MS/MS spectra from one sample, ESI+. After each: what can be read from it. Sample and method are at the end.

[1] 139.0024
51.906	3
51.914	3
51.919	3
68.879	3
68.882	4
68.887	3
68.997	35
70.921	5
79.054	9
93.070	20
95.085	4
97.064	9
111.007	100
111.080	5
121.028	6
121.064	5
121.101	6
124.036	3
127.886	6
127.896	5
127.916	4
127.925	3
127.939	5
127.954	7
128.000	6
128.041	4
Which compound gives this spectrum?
Best ion formula, uncertain: C6H3O4+. It comes off at 129 s.
Fragment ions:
  111.007 C5H3O3+ (loss of CO)
  68.997 C3HO2+ (loss of C3H2O2)
Structure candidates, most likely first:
  0.06 3-hydroxy-7-oxabicyclo[4.1.0]hepta-1(6),3-diene-2,5-dione, O=c1cc(O)c(=O)c2oc1=2 as [M+H]+
  0.05 cyclohex-5-ene-1,2,3,4-tetrone, O=c1ccc(=O)c(=O)c1=O as [M+H]+
  0.04 2,5-Furandicarboxylic acid, O=C(O)c1ccc(C(=O)O)o1 as [M+H-H2O]+
  0.85 something else

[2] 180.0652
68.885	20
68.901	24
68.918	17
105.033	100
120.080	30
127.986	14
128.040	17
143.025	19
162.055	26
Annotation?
[M+H]+ of C9H9NO3; best candidate, uncertain: Hippuric acid, O=C(O)CNC(=O)c1ccccc1. This scan alone may not settle the call. It comes off at 582 s.
Fragment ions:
  162.055 C9H8NO2+ (loss of H2O)
  105.033 C7H5O+ (loss of C2H5NO2)
Structure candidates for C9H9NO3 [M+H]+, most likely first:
  0.53 Hippuric acid, O=C(O)CNC(=O)c1ccccc1
  0.47 something else

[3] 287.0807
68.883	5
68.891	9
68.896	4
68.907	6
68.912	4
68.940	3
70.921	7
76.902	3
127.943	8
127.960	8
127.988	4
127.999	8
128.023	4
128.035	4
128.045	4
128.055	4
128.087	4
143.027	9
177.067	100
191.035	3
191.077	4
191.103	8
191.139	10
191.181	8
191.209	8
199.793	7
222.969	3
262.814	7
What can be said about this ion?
Likely CCC1(COP(C)(=O)OC)COP(C)(=O)OC1 (C9H20O6P2, [M+H]+). It comes off at 178 s.
Fragment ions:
  177.067 C7H14O3P+ (*CC1(CC)COP(C)(=O)OC1)
Structure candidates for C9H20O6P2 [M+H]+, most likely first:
  0.71 CCC1(COP(C)(=O)OC)COP(C)(=O)OC1
  0.29 something else

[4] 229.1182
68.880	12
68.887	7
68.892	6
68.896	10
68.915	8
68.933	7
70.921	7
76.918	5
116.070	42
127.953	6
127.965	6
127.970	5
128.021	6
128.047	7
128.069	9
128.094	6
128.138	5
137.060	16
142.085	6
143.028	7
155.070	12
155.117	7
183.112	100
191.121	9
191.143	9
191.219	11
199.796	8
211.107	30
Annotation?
C10H17N2O4+; most likely C10H16N2O4 as [M+H]+. No structure assigned. It comes off at 235 s.
Fragment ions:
  211.107 C10H15N2O3+ (loss of H2O)
  183.112 C9H15N2O2+ (loss of CH2O2)
  155.117 C8H15N2O+ (loss of C2H2O3)
  155.070 C8H11O3+ (loss of C2H6N2O)
  137.060 C8H9O2+ (loss of C2H8N2O2)
  116.070 C5H10NO2+ (loss of C5H7NO2)

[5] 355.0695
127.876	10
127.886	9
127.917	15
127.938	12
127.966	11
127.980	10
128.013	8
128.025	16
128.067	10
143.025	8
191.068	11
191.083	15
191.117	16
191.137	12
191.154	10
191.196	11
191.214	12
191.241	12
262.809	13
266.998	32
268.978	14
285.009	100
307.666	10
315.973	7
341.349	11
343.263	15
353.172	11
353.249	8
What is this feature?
Reads as siloxane background ion. This scan alone may not settle the call. It comes off at 17 s.

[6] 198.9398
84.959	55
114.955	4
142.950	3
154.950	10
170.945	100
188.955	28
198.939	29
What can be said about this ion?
Reads as inorganic or metal-containing ion. It comes off at 50 s.

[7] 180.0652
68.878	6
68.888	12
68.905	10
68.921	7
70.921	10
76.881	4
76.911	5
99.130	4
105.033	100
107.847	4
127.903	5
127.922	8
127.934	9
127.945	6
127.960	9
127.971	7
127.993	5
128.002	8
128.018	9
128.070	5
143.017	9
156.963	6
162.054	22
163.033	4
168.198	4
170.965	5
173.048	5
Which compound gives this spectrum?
[M+H]+ of C9H9NO3; best candidate, uncertain: Hippuric acid, O=C(O)CNC(=O)c1ccccc1. It comes off at 472 s.
Fragment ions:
  162.054 C9H8NO2+ (loss of H2O)
  105.033 C7H5O+ (loss of C2H5NO2)
Structure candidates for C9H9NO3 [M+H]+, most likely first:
  0.56 Hippuric acid, O=C(O)CNC(=O)c1ccccc1
  0.44 something else

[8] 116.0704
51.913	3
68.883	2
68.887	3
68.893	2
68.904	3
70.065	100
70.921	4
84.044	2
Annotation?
[M+H]+ of C5H9NO2; a weak lead is Proline, O=C(O)C1CCCN1 or something close to it. Class: Carboxylic acids and derivatives. It comes off at 146 s.
Fragment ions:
  70.065 C4H8N+ (loss of CH2O2)
Structure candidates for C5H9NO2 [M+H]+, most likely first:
  0.41 Proline, O=C(O)C1CCCN1
  0.59 something else

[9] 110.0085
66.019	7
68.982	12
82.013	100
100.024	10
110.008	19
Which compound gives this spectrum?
Probably not a sample metabolite as such: magnesium adduct ion, MgC3H4NO2+. It comes off at 49 s.

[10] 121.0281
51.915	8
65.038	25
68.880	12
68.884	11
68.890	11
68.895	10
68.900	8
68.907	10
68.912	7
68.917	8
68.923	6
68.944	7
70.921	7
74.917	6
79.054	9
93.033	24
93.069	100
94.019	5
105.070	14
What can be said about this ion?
Ion formula C7H5O2+; adduct and structure open. Much of the strong signal is not assigned to this ion. It comes off at 313 s.

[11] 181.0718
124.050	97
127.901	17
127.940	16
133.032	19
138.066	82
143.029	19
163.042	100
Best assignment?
C7H9N4O2+; most likely C7H8N4O2 as [M+H]+. No structure assigned. This scan alone may not settle the call. It comes off at 67 s.
Fragment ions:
  138.066 C6H8N3O+ (loss of HNCO)
  124.050 C5H6N3O+ (loss of C2H3NO)
Structure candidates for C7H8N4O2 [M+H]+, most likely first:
  0.30 Theophylline, Cn1c(=O)c2[nH]cnc2n(C)c1=O
  0.12 Paraxanthine, Cn1c(O)nc2ncn(C)c2c1=O
  0.05 Theobromine, Cn1cnc2c1c(=O)[nH]c(=O)n2C
  0.53 something else

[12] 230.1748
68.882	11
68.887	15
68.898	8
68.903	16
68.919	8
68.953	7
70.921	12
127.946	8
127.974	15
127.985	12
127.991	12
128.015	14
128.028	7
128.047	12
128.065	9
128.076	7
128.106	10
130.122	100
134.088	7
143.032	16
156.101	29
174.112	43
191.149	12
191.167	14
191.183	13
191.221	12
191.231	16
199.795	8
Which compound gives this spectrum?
[M+H]+ of C12H23NO3; best candidate, uncertain: Icaridin, CCC(C)OC(=O)N1CCCCC1CCO. It comes off at 449 s.

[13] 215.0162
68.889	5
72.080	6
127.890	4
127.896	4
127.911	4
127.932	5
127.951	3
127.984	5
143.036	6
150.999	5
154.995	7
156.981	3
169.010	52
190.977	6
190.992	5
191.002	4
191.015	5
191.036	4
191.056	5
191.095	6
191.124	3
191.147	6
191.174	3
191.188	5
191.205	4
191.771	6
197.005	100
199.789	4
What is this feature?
[M+Na]+ of C6H8O7; best candidate, uncertain: Citric acid, O=C(O)CC(O)(CC(=O)O)C(=O)O. This scan alone may not settle the call. It comes off at 64 s.
Fragment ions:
  197.005 C6H6NaO6+ (loss of H2O)
  169.010 C5H6NaO5+ (loss of CH2O2)
  154.995 C4H4NaO5+ (loss of C2H4O2)
  150.999 C5H4NaO4+ (loss of CH2O2 + H2O)
Structure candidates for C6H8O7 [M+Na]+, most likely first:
  0.52 Citric acid, O=C(O)CC(O)(CC(=O)O)C(=O)O
  0.48 something else

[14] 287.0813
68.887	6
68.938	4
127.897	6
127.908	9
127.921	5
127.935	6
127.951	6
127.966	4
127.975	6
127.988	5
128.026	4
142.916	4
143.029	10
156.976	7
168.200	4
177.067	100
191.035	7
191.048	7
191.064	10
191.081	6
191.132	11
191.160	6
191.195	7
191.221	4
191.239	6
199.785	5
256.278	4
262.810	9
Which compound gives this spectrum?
Best ion formula, uncertain: C9H21O6P2+. This scan alone may not settle the call. It comes off at 70 s.
Fragment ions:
  177.067 C7H14O3P+ (loss of C2H7O3P)
Structure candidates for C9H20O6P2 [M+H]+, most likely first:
  0.29 CCC1(COP(C)(=O)OC)COP(C)(=O)OC1
  0.71 something else

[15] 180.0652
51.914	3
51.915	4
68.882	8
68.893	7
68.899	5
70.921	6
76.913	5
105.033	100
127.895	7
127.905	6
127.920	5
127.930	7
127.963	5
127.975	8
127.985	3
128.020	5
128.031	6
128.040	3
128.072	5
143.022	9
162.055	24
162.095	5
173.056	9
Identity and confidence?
C9H10NO3+; most likely C9H9NO3 as [M+H]+. No structure assigned. This scan alone may not settle the call. It comes off at 363 s.
Fragment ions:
  162.055 C9H8NO2+ (loss of H2O)
  105.033 C7H5O+ (loss of C2H5NO2)
Structure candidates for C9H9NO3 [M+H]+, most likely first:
  0.29 Hippuric acid, O=C(O)CNC(=O)c1ccccc1
  0.71 something else

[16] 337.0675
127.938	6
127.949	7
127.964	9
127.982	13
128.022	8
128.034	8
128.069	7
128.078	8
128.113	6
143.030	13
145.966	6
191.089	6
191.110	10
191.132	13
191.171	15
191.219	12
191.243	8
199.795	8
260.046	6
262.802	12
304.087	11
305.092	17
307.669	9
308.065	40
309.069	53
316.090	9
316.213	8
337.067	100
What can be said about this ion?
Best ion formula, uncertain: C17H14NaO6+. This scan alone may not settle the call. It comes off at 659 s.

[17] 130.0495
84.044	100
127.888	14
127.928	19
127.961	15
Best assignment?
C5H8NO3+; most likely C5H7NO3 as [M+H]+. No structure assigned. It comes off at 435 s.
Fragment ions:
  84.044 C4H6NO+ (loss of CH2O2)
Structure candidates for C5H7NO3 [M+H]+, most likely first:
  0.26 Pyroglutamic acid, O=C1CCC(C(=O)O)N1
  0.74 something else

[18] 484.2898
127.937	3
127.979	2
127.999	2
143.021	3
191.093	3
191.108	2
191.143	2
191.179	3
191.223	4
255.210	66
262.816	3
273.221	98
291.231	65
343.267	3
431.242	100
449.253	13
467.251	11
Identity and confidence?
[M+NH4]+ of C25H38O8; a weak lead is Androsterone glucuronide, CC12CCC3C(CCC4CC(OC5OC(C(=O)O)C(O)C(O)C5O)CCC43C)C1CCC2=O or something close to it. Class: Steroids and steroid derivatives. It comes off at 523 s.
Fragment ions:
  449.253 C25H37O7+ (loss of H2O + NH3)
  431.242 C25H35O6+ (loss of 2 H2O + NH3)
  291.231 C19H31O2+ (loss of C6H11NO6)
  273.221 C19H29O+
  255.210 C19H27+
Structure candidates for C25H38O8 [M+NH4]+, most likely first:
  0.55 Androsterone glucuronide, CC12CCC3C(CCC4CC(OC5OC(C(=O)O)C(O)C(O)C5O)CCC43C)C1CCC2=O
  0.13 5alpha-dihydrotestosterone 17-O-(beta-glucuronate), CC12CCC(=O)CC1CCC1C2CCC2(C)C(OC3OC(C(=O)O)C(O)C(O)C3O)CCC12
  0.07 CC12CCC3C(CCC4CC(OC(=O)C5OC(O)C(O)C(O)C5O)CCC43C)C1CCC2=O
  0.25 something else

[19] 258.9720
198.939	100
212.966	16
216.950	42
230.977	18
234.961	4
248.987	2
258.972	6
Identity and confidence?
Reads as inorganic or metal-containing ion. It comes off at 52 s.

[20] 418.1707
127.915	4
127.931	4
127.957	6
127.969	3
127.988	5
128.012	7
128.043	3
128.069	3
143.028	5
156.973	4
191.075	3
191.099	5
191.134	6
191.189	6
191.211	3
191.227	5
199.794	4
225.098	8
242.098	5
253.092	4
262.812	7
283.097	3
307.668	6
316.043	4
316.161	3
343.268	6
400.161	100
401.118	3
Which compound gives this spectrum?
Best ion formula, uncertain: C18H28NO10+. It comes off at 180 s.
Fragment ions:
  400.161 C18H26NO9+ (loss of H2O)

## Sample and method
Sample origin: Homo sapiens
Instrument: LTQ Orbitrap
This injection: material: urine; treatment: blueberry (Vaccinium corymbosum) supplement; method: positive ionization, DDA, LTQ Orbitrap; time: 24 h
Project: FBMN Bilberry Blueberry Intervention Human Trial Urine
